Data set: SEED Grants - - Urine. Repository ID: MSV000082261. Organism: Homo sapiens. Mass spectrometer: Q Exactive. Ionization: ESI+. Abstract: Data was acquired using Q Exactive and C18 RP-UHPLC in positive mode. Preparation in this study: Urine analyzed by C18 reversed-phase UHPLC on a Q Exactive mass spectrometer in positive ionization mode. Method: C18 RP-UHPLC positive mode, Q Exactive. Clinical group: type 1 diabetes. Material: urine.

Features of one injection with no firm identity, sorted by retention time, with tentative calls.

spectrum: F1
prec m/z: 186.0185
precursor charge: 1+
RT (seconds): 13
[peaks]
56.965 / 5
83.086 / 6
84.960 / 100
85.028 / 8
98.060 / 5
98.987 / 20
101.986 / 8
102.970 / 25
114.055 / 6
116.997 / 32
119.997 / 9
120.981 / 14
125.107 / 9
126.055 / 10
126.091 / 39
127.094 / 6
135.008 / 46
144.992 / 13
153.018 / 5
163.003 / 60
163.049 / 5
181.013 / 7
No confident match or formula.

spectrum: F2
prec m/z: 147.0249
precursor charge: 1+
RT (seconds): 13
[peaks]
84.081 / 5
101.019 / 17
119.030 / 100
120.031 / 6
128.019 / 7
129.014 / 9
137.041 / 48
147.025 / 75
Likely magnesium adduct ion: MgC2H7N2O4+.

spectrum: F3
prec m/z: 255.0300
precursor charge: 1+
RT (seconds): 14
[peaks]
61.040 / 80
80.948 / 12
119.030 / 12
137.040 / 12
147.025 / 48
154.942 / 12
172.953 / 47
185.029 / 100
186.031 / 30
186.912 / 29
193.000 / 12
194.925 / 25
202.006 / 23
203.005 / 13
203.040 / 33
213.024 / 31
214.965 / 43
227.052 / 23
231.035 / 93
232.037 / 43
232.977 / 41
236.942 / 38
Reads as inorganic or metal-containing ion. This scan alone may not settle the call.

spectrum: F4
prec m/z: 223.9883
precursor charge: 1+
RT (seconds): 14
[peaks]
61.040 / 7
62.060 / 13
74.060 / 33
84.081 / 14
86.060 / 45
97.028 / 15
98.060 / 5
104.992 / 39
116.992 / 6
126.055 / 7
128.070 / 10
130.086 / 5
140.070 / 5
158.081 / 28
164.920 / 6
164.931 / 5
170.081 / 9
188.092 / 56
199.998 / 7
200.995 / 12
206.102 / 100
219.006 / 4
Reads as inorganic or metal-containing ion. This scan alone may not settle the call.

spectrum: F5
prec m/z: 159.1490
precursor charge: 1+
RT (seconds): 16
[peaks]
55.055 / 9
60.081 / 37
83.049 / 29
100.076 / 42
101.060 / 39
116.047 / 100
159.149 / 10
Composition C8H19N2O+; not identified further. Much of the strong signal is not assigned to this ion.

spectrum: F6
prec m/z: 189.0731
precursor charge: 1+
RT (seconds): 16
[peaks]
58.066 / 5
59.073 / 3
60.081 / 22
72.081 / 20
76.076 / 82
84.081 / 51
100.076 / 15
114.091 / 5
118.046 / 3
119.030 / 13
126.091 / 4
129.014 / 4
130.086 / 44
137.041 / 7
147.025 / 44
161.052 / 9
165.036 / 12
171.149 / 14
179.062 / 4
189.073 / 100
By mass alone: 84.081 C5H10N+. Often a marker: 84.081 (lysine or pipecolate immonium); isomers are possible.

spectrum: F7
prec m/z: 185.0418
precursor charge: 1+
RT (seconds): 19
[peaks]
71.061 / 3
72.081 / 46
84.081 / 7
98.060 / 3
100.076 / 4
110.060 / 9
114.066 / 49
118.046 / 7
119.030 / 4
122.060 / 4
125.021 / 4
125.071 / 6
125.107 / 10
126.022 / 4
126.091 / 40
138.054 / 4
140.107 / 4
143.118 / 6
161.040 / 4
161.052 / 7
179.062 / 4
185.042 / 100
By mass alone: 114.066 C4H8N3O+.

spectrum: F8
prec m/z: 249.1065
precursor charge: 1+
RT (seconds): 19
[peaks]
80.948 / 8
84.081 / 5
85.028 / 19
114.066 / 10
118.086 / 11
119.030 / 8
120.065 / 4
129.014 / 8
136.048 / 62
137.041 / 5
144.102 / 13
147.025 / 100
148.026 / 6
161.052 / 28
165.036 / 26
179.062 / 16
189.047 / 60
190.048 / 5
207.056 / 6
Best ion formula, uncertain: C8H14N6NaO2+. Much of the strong signal is not assigned to this ion.

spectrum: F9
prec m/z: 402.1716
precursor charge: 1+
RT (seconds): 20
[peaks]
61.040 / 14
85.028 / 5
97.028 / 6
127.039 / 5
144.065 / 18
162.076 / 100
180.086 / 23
C13H28N3O11+; most likely C13H24N2O11 as [M+NH4]+. No structure assigned.
Peak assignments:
  180.086 C6H14NO5+
  162.076 C6H12NO4+
  144.065 C6H10NO3+
  127.039 C6H7O3+
  97.028 C5H5O2+
  85.028 C4H5O2+
Possible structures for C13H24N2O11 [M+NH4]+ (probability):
  NC(=O)NC1OC(CO)C(OC2OC(CO)C(O)C(O)C2O)C(O)C1O, p=0.16
  1,3-bis[3,4,5-trihydroxy-6-(hydroxymethyl)oxan-2-yl]urea, O=C(NC1OC(CO)C(O)C(O)C1O)NC1OC(CO)C(O)C(O)C1O, p=0.07
  not listed, p=0.77

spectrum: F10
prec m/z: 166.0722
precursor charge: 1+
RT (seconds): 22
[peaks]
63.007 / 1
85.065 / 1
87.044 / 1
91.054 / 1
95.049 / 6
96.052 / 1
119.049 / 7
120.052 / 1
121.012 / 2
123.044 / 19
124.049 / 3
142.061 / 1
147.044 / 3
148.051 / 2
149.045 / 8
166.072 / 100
Best ion formula, uncertain: C6H8N5O+.

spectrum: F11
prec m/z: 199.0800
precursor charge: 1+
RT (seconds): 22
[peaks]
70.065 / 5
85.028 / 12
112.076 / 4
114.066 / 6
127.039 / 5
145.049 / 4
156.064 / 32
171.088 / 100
C7H11N4O3+; most likely C7H10N4O3 as [M+H]+. No structure assigned.
Peak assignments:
  171.088 C6H11N4O2+ loss of CO
  156.064 C5H8N4O2+•
  114.066 C4H8N3O+ loss of C3H3NO2
  112.076 C6H10NO+ loss of CHN3O2
  85.028 C4H5O2+ loss of C3H6N4O
  70.065 C4H8N+ loss of C3H3N3O3
Possible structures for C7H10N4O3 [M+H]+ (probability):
  6-Amino-5-formamido-1,3-dimethyluracil, Cn1c(N)c(NC=O)c(=O)n(C)c1=O, p=0.11
  not listed, p=0.89

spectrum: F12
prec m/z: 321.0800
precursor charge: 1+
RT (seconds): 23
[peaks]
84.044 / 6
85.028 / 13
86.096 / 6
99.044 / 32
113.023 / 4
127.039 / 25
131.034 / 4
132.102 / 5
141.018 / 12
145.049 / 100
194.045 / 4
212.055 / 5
Best ion formula, uncertain: C12H17O10+.
Peak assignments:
  145.049 C6H9O4+ loss of C6H8O6
  141.018 C6H5O4+ loss of C6H12O6
  131.034 C5H7O4+ loss of C7H10O6
  127.039 C6H7O3+ loss of C6H10O7
  113.023 C5H5O3+
  99.044 C5H7O2+
  85.028 C4H5O2+

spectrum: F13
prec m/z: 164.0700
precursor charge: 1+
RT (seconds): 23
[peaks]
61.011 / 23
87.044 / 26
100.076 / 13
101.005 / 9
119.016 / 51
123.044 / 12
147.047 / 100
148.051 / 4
Best ion formula, uncertain: C9H10NO2+. This scan alone may not settle the call.

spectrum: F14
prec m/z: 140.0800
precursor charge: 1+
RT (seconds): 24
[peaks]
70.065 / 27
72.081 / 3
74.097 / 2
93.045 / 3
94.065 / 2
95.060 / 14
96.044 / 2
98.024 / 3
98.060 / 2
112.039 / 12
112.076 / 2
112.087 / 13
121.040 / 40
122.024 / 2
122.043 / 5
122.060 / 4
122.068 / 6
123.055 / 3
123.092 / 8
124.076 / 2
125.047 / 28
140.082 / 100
By mass alone: 123.055 C6H7N2O+, 112.087 C5H10N3+, 98.060 C5H8NO+, 96.044 C5H6NO+, 95.060 C5H7N2+, 93.045 C5H5N2+, 72.081 C4H10N+, 70.065 C4H8N+. Often a marker: 70.065 (proline immonium); isomers are possible.

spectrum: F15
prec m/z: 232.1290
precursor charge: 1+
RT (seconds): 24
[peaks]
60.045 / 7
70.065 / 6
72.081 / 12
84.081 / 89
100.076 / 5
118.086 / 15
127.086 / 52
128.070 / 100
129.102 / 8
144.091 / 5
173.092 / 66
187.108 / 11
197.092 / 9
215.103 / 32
Tentatively N-acetylhomocitrulline, CC(=O)NC(CCCCNC(N)=O)C(=O)O (C9H17N3O4, [M+H]+). Class: Carboxylic acids and derivatives.
Peak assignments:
  215.103 C9H15N2O4+ loss of NH3
  197.092 C9H13N2O3+ loss of H2O + NH3
  187.108 C8H15N2O3+ loss of CH3NO
  173.092 C7H13N2O3+ loss of C2H5NO
  129.102 C6H13N2O+ loss of C3H5NO3
  128.070 C6H10NO2+ loss of C3H8N2O2
  127.086 C6H11N2O+ loss of C3H7NO3
  118.086 C5H12NO2+ loss of C4H6N2O2
  100.076 C5H10NO+ loss of C4H8N2O3
  84.081 C5H10N+ loss of C4H8N2O4
  72.081 C4H10N+ loss of C5H8N2O4
  70.065 C4H8N+ loss of C5H10N2O4
  60.045 C2H6NO+ loss of C7H12N2O3
Possible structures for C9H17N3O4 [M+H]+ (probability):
  N-acetylhomocitrulline, CC(=O)NC(CCCCNC(N)=O)C(=O)O, p=0.58
  6-acetamido-2-(carbamoylamino)hexanoic acid, CC(=O)NCCCCC(NC(N)=O)C(=O)O, p=0.04
  not listed, p=0.38

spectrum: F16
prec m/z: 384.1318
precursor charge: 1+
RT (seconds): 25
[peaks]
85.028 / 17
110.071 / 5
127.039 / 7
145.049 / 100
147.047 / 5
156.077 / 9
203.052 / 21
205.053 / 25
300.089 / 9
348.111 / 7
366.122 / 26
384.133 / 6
Losses from the precursor: H2O to 366.122. By mass alone: 156.077 C6H10N3O2+, 127.039 C6H7O3+, 85.028 C4H5O2+.

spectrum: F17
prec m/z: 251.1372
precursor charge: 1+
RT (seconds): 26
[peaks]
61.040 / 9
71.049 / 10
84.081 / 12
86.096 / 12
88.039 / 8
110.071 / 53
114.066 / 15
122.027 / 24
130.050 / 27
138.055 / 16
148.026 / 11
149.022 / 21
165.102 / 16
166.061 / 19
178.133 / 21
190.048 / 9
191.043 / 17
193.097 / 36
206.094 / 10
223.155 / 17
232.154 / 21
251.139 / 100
By mass alone: 165.102 C9H13N2O+, 138.055 C7H8NO2+, 130.050 C5H8NO3+, 114.066 C4H8N3O+, 88.039 C3H6NO2+, 86.096 C5H12N+, 84.081 C5H10N+, 71.049 C4H7O+. Often a marker: 86.096 (leucine or isoleucine immonium), 84.081 (lysine or pipecolate immonium); isomers are possible.

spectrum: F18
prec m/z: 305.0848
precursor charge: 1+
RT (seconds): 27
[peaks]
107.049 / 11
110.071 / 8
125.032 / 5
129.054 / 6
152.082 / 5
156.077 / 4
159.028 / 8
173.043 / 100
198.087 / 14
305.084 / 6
Losses from the precursor: C5H8O4 to 173.043. By mass alone: 152.082 C7H10N3O+, 129.054 C6H9O3+, 110.071 C5H8N3+, 107.049 C7H7O+.

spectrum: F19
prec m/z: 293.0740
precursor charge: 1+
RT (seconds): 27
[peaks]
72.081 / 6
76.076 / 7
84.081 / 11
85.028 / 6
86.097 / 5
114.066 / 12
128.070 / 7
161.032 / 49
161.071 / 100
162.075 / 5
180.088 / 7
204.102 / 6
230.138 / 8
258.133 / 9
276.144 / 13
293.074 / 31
Best ion formula, uncertain: C11H14N2NaO6+.
Peak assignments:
  293.074 C11H14N2NaO6+ precursor
  161.071 C9H9N2O+ loss of C2H5NaO5
  161.032 C6H6N2NaO2+ loss of C5H8O4
  128.070 C6H10NO2+ loss of C5H4NNaO4
  86.097 C5H12N+
  85.028 C4H5O2+
  84.081 C5H10N+
  76.076 C3H10NO+
  72.081 C4H10N+

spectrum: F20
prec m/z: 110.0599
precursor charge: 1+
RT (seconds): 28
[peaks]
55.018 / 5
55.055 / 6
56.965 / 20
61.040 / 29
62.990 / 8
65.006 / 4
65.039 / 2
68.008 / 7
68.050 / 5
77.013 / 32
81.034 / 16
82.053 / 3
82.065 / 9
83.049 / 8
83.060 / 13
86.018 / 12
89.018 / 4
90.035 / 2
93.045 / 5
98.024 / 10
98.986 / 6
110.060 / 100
Best ion formula, uncertain: C6H8NO+.

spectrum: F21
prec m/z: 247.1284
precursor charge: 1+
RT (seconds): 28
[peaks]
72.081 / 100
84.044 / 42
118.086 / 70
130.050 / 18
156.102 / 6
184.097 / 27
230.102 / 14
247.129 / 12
Likely gamma-glutamylvaline, CC(C)C(NC(=O)CCC(N)C(=O)O)C(=O)O (C10H18N2O5, [M+H]+). Class: Carboxylic acids and derivatives.
Peak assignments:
  247.129 C10H19N2O5+ precursor
  230.102 C10H16NO5+ loss of NH3
  184.097 C9H14NO3+ loss of CH5NO2
  156.102 C8H14NO2+ loss of C2H5NO3
  130.050 C5H8NO3+ (*C(=O)CCC(N)C(=O)O)
  118.086 C5H12NO2+ (*NC(C(=O)O)C(C)C)
  84.044 C4H6NO+ loss of C6H13NO4
  72.081 C4H10N+ valine immonium
Possible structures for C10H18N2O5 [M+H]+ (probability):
  gamma-glutamylvaline, CC(C)C(NC(=O)CCC(N)C(=O)O)C(=O)O, p=0.71
  2-amino-5-[[(1S)-1-carboxybutyl]amino]-5-oxopentanoic acid, CCCC(NC(=O)CCC(N)C(=O)O)C(=O)O, p=0.04
  not listed, p=0.25

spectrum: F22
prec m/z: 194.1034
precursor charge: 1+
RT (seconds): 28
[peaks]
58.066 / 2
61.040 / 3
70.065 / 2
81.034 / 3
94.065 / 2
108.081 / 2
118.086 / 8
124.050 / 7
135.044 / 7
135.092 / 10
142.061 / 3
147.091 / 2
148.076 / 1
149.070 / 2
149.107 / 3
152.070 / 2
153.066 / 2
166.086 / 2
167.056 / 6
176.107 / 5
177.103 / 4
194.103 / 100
C8H12N5O+; most likely C8H11N5O as [M+H]+. No structure assigned.
